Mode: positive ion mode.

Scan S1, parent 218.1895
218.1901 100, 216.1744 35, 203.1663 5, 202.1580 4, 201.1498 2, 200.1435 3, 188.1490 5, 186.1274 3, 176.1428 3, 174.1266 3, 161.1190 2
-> C15H24N+; most likely C15H23N as [M+H]+. No structure assigned. Observed at 5.1 min.

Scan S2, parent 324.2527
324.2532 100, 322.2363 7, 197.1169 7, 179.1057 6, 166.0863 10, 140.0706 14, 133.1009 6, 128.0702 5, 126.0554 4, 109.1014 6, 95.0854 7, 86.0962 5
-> C19H34NO3+; most likely C19H33NO3 as [M+H]+. No structure assigned. Observed at 5.2 min.
Possible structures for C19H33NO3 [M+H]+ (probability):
- Melophlin O, CCC(C)CCCCCCCCC(O)=C1C(=O)C(C)N(C)C1=O (0.15)
- Melophlin C, CCCCCCCC(C)CCCC(O)=C1C(=O)C(C)N(C)C1=O (0.15)
- Melophlin N, CC(C)CCCCCCCCCC(O)=C1C(=O)C(C)N(C)C1=O (0.10)
- melophlin B, CCCCCCCCC(C)CCC(O)=C1C(=O)C(C)N(C)C1=O (0.09)
- other (0.51)
Annotated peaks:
- m/z 86.0962 C5H12N+
- m/z 95.0854 C7H11+
- m/z 109.1014 C8H13+
- m/z 126.0554 C6H8NO2+
- m/z 128.0702 C6H10NO2+
- m/z 133.1009 C10H13+
- m/z 140.0706 C7H10NO2+
- m/z 166.0863 C9H12NO2+
- m/z 179.1057 C11H15O2+
- m/z 197.1169 C11H17O3+
- m/z 324.2532 C19H34NO3+ precursor

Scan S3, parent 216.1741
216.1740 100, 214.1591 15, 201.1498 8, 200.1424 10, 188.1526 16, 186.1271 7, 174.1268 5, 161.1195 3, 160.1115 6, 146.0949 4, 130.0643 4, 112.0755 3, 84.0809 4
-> C15H22N+; most likely C15H21N as [M+H]+. No structure assigned. Observed at 5.2 min.
Annotated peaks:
- m/z 84.0809 C5H10N+
- m/z 130.0643 C9H8N+ (C6H14 lost)
- m/z 146.0949 C10H12N+ (C5H10 lost)
- m/z 160.1115 C11H14N+ (C4H8 lost)
- m/z 161.1195 C11H15N+•
- m/z 174.1268 C12H16N+ (C3H6 lost)
- m/z 186.1271 C13H16N+ (C2H6 lost)
- m/z 200.1424 C14H18N+ (CH4 lost)
- m/z 201.1498 C14H19N+•
- m/z 216.1740 C15H22N+ precursor

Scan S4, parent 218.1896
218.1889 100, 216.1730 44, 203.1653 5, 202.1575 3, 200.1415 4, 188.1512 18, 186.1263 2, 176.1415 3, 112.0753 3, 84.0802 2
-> C15H24N+; most likely C15H23N as [M+H]+. No structure assigned. Observed at 5.1 min.

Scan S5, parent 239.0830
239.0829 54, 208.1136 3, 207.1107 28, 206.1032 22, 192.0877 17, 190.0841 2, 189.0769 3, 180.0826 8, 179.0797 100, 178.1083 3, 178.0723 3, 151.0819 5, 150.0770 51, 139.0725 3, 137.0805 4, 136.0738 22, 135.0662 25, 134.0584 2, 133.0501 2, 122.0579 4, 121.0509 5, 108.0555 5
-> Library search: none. No confident formula. By mass alone: 150.0770 C6H8N5+. Observed at 4.5 min.

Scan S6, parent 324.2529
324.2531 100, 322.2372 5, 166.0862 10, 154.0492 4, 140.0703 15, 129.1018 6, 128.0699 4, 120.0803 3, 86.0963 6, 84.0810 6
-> C19H34NO3+; most likely C19H33NO3 as [M+H]+. No structure assigned. Observed at 4.8 min.
Possible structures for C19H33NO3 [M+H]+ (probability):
- Melophlin O, CCC(C)CCCCCCCCC(O)=C1C(=O)C(C)N(C)C1=O (0.15)
- Melophlin C, CCCCCCCC(C)CCCC(O)=C1C(=O)C(C)N(C)C1=O (0.15)
- Melophlin N, CC(C)CCCCCCCCCC(O)=C1C(=O)C(C)N(C)C1=O (0.10)
- melophlin B, CCCCCCCCC(C)CCC(O)=C1C(=O)C(C)N(C)C1=O (0.09)
- other (0.51)
Annotated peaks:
- m/z 84.0810 C5H10N+
- m/z 86.0963 C5H12N+
- m/z 120.0803 C8H10N+
- m/z 128.0699 C6H10NO2+
- m/z 140.0703 C7H10NO2+
- m/z 154.0492 C7H8NO3+
- m/z 166.0862 C9H12NO2+
- m/z 324.2531 C19H34NO3+ precursor

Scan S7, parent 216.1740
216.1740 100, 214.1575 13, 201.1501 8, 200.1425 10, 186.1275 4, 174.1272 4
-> C15H22N+; most likely C15H21N as [M+H]+. No structure assigned. Observed at 5.0 min.
Possible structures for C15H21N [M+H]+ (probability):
- 6-ethyl-1,2,3,4,7,8,9,10-octahydrophenanthridine, CCc1nc2c(c3c1CCCC3)CCCC2 (0.35)
- Epiguaipyridine, C=C(C)C1CCC(C)c2ccc(C)nc2C1 (0.04)
- other (0.61)
Annotated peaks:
- m/z 174.1272 C12H16N+ (C3H6 lost)
- m/z 186.1275 C13H16N+ (C2H6 lost)
- m/z 200.1425 C14H18N+ (CH4 lost)
- m/z 201.1501 C14H19N+•
- m/z 216.1740 C15H22N+ precursor

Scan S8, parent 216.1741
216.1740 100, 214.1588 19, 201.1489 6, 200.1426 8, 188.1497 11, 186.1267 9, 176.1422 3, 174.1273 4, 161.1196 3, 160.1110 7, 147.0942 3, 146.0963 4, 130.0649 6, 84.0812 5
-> C15H22N+; most likely C15H21N as [M+H]+. No structure assigned. Observed at 5.2 min.
Annotated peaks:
- m/z 84.0812 C5H10N+
- m/z 130.0649 C9H8N+ (C6H14 lost)
- m/z 146.0963 C10H12N+ (C5H10 lost)
- m/z 160.1110 C11H14N+ (C4H8 lost)
- m/z 161.1196 C11H15N+•
- m/z 174.1273 C12H16N+ (C3H6 lost)
- m/z 176.1422 C12H18N+ (C3H4 lost)
- m/z 186.1267 C13H16N+ (C2H6 lost)
- m/z 200.1426 C14H18N+ (CH4 lost)
- m/z 216.1740 C15H22N+ precursor

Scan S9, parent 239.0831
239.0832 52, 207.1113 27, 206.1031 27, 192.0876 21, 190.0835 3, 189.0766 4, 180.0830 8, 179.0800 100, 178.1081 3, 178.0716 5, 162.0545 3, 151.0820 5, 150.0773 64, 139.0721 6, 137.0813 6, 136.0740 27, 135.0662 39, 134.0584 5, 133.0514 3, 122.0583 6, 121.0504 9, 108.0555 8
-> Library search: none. No confident formula. Observed at 4.4 min.

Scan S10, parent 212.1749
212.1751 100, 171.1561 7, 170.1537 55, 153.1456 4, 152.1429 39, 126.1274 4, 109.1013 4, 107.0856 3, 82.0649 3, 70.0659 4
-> C11H22N3O+; most likely C11H21N3O as [M+H]+. No structure assigned. Observed at 5.6 min.
Annotated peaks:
- m/z 82.0649 C5H8N+
- m/z 107.0856 C8H11+
- m/z 109.1013 C8H13+
- m/z 126.1274 C8H16N+ (C3H6N2O lost)
- m/z 152.1429 C10H18N+ (CH4N2O lost)
- m/z 170.1537 C10H20NO+ (CH2N2 lost)
- m/z 212.1751 C11H22N3O+ precursor

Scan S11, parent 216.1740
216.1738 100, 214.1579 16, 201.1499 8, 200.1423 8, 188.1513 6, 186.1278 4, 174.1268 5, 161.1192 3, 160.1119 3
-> C15H22N+; most likely C15H21N as [M+H]+. No structure assigned. Observed at 5.0 min.
Annotated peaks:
- m/z 160.1119 C11H14N+ (C4H8 lost)
- m/z 161.1192 C11H15N+•
- m/z 174.1268 C12H16N+ (C3H6 lost)
- m/z 186.1278 C13H16N+ (C2H6 lost)
- m/z 200.1423 C14H18N+ (CH4 lost)
- m/z 201.1499 C14H19N+•
- m/z 216.1738 C15H22N+ precursor

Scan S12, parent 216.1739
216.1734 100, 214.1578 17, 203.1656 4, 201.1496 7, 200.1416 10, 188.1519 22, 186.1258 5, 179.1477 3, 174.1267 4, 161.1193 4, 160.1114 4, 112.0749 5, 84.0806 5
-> C15H22N+; most likely C15H21N as [M+H]+. No structure assigned. Observed at 5.0 min.

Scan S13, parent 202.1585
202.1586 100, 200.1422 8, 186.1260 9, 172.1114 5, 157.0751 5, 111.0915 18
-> Ion formula probably C14H20N+. Observed at 4.5 min.

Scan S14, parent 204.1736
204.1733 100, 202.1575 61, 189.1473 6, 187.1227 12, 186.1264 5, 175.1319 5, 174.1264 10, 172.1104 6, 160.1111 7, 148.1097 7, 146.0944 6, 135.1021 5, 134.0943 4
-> Ion formula probably C14H22N+. The call may need more than this one scan. Observed at 5.1 min.

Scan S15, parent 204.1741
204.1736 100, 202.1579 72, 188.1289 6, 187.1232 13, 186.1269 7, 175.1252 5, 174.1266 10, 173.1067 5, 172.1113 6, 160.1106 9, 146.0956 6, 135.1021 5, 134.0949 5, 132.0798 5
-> Composition C14H22N+; not identified further. Observed at 5.0 min.

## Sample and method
Organism or sample type: Discodermia (sponge)
Preparation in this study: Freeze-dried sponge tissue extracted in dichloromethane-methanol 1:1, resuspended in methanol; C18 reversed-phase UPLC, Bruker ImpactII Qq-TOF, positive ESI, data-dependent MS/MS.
Sample metadata: material: frozen sponge tissue; setting: Solomon Islands; extract: dichloromethane-methanol (1:1); method: C18 reversed phase, positive ESI, Bruker ImpactII Qq-TOF
Data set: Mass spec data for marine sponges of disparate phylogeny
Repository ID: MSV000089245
